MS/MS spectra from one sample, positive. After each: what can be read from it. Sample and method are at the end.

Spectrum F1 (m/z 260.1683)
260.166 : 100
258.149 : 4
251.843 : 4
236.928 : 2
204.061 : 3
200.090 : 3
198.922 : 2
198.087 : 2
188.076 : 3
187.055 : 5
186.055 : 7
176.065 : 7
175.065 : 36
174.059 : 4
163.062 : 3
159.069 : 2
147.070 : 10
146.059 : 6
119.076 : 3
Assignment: Reads as calcium adduct ion (CaC15H26N+). This scan alone may not settle the call. Confidence 0.67. Retention time: 332 s.

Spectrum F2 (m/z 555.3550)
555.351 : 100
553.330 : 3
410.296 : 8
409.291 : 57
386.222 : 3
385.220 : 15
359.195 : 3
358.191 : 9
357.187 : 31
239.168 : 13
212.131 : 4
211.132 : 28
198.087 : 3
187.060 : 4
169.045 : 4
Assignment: [M+Na]+ of C28H52O9; a weak lead is CCCCCCCCCC(CC(=O)O)OC(=O)CC(CCCCCCC)OC1OC(C)C(O)C(O)C1O or something close to it. Likely class: Fatty Acyls. Confidence 0.51. Retention time: 342 s.
Peak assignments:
m/z 187.060 C8H11O5+
m/z 409.291 C22H42NaO5+
m/z 555.351 precursor
Possible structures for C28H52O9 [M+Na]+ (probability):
0.41 CCCCCCCCCC(CC(=O)O)OC(=O)CC(CCCCCCC)OC1OC(C)C(O)C(O)C1O
0.14 CCCCCCCCCC(CC(=O)OC(CCCCCCC)CC(=O)O)OC1OC(C)C(O)C(O)C1O
0.45 none of these

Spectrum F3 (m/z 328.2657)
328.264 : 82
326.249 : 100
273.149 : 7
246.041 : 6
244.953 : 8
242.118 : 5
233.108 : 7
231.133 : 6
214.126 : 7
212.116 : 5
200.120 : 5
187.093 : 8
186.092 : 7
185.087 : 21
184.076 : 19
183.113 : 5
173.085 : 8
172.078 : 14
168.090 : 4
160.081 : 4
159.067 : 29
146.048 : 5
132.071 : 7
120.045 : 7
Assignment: Tentative composition C22H34NO+. This scan alone may not settle the call. Retention time: 343 s.

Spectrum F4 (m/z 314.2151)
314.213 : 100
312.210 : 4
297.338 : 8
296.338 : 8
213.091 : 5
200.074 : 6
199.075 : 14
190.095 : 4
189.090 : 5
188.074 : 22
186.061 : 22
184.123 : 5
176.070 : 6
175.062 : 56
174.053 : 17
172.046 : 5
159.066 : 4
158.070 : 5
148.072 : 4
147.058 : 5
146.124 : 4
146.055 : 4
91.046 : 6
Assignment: Ion C20H28NO2+, likely [M+H]+ of C20H27NO2; structure open. This scan alone may not settle the call. Confidence 0.71. Retention time: 339 s.
Peak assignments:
m/z 174.053 C10H8NO2+
m/z 176.070 C10H10NO2+
m/z 189.090 C12H13O2+
m/z 199.075 C13H11O2+
m/z 213.091 C14H13O2+
Possible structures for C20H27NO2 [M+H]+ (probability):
0.24 1-methoxy-3-methyl-2-[(E)-non-2-enyl]quinolin-4-one, CCCCCCC=CCc1c(C)c(=O)c2ccccc2n1OC
0.13 1-hydroxy-2-[(Z)-undec-4-enyl]quinolin-4-one, CCCCCCC=CCCCc1cc(=O)c2ccccc2n1O
0.04 2-((Z)-undec-4'-enyl)-4-hydroxyquinoline N-oxide, CCCCCCC=CCCCc1cc(O)c2ccccc2[n+]1[O-]
0.59 none of these

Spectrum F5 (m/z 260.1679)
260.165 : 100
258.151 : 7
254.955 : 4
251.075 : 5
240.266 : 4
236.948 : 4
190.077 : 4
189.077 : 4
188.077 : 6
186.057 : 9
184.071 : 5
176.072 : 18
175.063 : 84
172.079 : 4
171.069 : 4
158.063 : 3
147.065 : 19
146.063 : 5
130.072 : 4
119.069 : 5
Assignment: [M+H]+ of C16H21NO2; best candidate, uncertain: 2-heptyl-3-hydroxy-4(1H)-Quinolone, CCCCCCCc1nc2ccccc2c(O)c1O. Confidence 0.67. Retention time: 330 s.
Peak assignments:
m/z 176.072 C10H10NO2+ (C6H12 lost)
m/z 260.165 precursor
Possible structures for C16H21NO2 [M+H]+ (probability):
0.67 2-heptyl-3-hydroxy-4(1H)-Quinolone, CCCCCCCc1nc2ccccc2c(O)c1O
0.33 none of these

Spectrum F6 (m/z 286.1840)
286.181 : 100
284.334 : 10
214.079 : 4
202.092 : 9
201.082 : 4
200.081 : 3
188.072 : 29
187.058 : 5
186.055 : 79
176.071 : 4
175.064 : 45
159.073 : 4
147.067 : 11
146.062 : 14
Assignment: Reads as calcium adduct ion (CaC17H28N+). Confidence 0.81. Retention time: 343 s.

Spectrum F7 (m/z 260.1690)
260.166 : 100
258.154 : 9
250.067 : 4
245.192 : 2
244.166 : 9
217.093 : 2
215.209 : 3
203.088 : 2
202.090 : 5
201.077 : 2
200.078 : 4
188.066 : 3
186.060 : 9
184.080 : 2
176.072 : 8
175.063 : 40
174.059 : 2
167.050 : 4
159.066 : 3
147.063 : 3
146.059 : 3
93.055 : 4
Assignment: Reads as calcium adduct ion (CaC15H26N+). This scan alone may not settle the call. Confidence 0.69. Retention time: 343 s.

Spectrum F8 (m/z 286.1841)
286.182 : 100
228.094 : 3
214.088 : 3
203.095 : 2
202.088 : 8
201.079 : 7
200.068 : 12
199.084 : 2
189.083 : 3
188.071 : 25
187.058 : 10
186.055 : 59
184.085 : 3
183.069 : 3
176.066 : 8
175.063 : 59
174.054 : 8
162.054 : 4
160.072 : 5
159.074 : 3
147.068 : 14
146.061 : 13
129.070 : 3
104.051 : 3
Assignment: Reads as calcium adduct ion (CaC15H29NNa+). Confidence 0.79. Retention time: 341 s.

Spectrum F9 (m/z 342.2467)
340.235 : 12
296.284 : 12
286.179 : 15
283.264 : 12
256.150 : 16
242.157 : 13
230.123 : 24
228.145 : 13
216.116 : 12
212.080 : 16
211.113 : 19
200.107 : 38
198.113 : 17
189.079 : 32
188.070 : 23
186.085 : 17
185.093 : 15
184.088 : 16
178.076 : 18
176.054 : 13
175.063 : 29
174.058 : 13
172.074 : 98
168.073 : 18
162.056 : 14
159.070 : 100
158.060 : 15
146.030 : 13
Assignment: Tentative composition C22H32NO2+. This scan alone may not settle the call. Confidence 0.86. Retention time: 333 s.
Peak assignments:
m/z 158.060 C10H8NO+
m/z 162.056 C9H8NO2+
m/z 172.074 C11H10NO+
m/z 188.070 C11H10NO2+
m/z 200.107 C13H14NO+
m/z 211.113 C15H15O+
m/z 242.157 C16H20NO+
m/z 286.179 C18H24NO2+ (C4H8 lost)

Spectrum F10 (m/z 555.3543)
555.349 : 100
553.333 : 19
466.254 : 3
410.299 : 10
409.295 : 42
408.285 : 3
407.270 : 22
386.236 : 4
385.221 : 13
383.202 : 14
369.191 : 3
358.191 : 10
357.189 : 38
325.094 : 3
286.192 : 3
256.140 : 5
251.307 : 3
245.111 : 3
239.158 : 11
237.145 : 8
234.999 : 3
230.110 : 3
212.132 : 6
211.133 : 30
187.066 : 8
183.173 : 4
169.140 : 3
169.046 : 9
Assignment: [M+Na]+ of C28H52O9; a weak lead is CCCCCCCCCC(CC(=O)O)OC(=O)CC(CCCCCCC)OC1OC(C)C(O)C(O)C1O or something close to it. This scan alone may not settle the call. Confidence 0.51. Retention time: 338 s.
Peak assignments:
m/z 169.046 C6H10NaO4+
m/z 183.173 C12H23O+
m/z 211.133 C12H19O3+
m/z 237.145 C12H22NaO3+
m/z 369.191 C17H30NaO7+
m/z 383.202 C18H32NaO7+
m/z 555.349 precursor
Possible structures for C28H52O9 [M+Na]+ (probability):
0.34 CCCCCCCCCC(CC(=O)O)OC(=O)CC(CCCCCCC)OC1OC(C)C(O)C(O)C1O
0.11 CCCCCCCCCC(CC(=O)OC(CCCCCCC)CC(=O)O)OC1OC(C)C(O)C(O)C1O
0.55 none of these

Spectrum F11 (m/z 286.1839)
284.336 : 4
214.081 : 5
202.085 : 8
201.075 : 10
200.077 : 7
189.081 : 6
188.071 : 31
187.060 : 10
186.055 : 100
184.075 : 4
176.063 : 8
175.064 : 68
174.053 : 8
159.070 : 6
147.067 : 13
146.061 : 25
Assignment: Reads as calcium adduct ion (CaC17H28N+). Confidence 0.81. Retention time: 338 s.

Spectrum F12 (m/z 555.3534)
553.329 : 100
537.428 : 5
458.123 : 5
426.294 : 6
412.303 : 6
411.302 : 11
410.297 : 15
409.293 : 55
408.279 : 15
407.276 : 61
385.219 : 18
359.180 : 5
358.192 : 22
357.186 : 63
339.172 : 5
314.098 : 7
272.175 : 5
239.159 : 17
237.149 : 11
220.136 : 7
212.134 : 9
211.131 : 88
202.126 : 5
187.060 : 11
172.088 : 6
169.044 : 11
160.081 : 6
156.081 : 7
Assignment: Ion C28H52NaO9+, likely [M+Na]+ of C28H52O9; structure open. Likely class: Fatty Acyls. Confidence 0.98. Retention time: 332 s.
Peak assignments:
m/z 239.159 C12H24NaO3+
m/z 357.186 C16H30NaO7+
m/z 407.276 C22H40NaO5+
m/z 409.293 C22H42NaO5+
Possible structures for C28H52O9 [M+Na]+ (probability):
0.44 CCCCCCCCCC(CC(=O)O)OC(=O)CC(CCCCCCC)OC1OC(C)C(O)C(O)C1O
0.11 CCCCCCCCCC(CC(=O)OC(CCCCCCC)CC(=O)O)OC1OC(C)C(O)C(O)C1O
0.45 none of these

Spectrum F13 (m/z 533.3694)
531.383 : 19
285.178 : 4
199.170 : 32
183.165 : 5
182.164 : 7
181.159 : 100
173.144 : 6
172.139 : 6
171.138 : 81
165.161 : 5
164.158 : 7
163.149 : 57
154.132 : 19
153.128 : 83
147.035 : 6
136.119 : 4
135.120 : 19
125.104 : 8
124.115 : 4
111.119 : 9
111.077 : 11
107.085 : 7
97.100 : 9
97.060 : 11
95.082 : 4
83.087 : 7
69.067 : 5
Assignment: Ion C28H53O9+, likely [M+H]+ of C28H52O9; structure open. Likely class: Fatty Acyls. Confidence 0.95. Retention time: 343 s.
Peak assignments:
m/z 83.087 C6H11+
m/z 97.100 C7H13+
m/z 107.085 C8H11+
m/z 153.128 C10H17O+
m/z 163.149 C12H19+
m/z 171.138 C10H19O2+
m/z 181.159 C12H21O+
m/z 199.170 C12H23O2+
Possible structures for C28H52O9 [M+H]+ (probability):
0.30 CCCCCCCCCC(CC(=O)O)OC(=O)CC(CCCCCCC)OC1OC(C)C(O)C(O)C1O
0.25 CCCCCCCCCC(CC(=O)OC(CCCCCCC)CC(=O)O)OC1OC(C)C(O)C(O)C1O
0.45 none of these

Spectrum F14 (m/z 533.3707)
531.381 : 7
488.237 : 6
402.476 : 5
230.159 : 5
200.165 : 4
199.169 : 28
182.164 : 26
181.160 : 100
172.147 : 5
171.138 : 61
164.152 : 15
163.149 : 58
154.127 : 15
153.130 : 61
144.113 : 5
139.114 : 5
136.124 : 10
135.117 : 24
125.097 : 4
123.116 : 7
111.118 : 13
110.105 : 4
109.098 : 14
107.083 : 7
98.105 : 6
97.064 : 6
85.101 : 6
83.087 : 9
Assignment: [M+H]+ of C28H52O9; a weak lead is CCCCCCCCCC(CC(=O)OC(CCCCCCC)CC(=O)O)OC1OC(C)C(O)C(O)C1O or something close to it. Likely class: Fatty Acyls. Confidence 0.52. Retention time: 345 s.
Peak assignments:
m/z 83.087 C6H11+
m/z 85.101 C6H13+
m/z 97.064 C6H9O+
m/z 111.118 C8H15+
m/z 123.116 C9H15+
m/z 125.097 C8H13O+
m/z 135.117 C10H15+
m/z 163.149 C12H19+
m/z 171.138 C10H19O2+
m/z 181.160 C12H21O+
m/z 199.169 C12H23O2+
Possible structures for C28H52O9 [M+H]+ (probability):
0.26 CCCCCCCCCC(CC(=O)OC(CCCCCCC)CC(=O)O)OC1OC(C)C(O)C(O)C1O
0.18 CCCCCCCCCC(CC(=O)O)OC(=O)CC(CCCCCCC)OC1OC(C)C(O)C(O)C1O
0.56 none of these

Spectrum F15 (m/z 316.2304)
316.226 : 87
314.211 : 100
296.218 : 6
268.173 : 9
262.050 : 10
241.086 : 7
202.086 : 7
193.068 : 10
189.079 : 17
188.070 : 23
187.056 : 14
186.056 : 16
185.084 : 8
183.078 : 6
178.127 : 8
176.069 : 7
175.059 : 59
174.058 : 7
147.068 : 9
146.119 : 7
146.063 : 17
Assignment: Tentative composition C20H30NO2+. Retention time: 335 s.

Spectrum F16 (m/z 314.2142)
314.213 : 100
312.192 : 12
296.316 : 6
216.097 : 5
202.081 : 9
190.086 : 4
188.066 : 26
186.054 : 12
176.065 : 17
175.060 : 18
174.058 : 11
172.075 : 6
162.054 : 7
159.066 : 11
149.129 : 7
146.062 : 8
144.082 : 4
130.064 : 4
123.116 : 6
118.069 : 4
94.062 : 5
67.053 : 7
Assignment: Reads as metal adduct ion. Confidence 0.77. Retention time: 336 s.

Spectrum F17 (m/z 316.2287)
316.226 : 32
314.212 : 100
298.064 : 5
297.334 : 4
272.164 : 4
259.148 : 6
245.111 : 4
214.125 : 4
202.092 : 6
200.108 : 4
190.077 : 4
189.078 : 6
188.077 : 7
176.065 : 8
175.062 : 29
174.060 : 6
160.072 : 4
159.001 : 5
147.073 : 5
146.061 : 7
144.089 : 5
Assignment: Reads as calcium adduct ion (CaC17H35NNa+). Confidence 0.68. Retention time: 333 s.

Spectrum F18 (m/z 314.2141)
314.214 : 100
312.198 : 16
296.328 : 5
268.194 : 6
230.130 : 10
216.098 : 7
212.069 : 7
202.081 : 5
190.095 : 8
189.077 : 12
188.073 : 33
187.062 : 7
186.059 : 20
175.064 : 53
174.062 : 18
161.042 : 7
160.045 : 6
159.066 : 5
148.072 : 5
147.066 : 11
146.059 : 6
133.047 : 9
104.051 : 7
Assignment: Ion formula C20H28NO2+; adduct and structure open. This scan alone may not settle the call. Retention time: 341 s.

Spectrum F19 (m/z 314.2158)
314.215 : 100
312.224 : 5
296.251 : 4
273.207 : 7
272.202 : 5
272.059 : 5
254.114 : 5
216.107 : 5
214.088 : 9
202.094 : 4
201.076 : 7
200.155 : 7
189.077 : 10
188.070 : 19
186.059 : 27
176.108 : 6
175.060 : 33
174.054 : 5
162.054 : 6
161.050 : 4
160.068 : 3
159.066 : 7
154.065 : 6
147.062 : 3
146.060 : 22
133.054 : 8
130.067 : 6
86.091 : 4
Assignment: Tentative composition C20H28NO2+. This scan alone may not settle the call. Retention time: 331 s.

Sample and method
Sample origin: Pseudomonas aeruginosa
MS platform: microTOF LC
Extract: ethyl acetate/methanol
Genotype: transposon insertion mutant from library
Strain: PA14
Project: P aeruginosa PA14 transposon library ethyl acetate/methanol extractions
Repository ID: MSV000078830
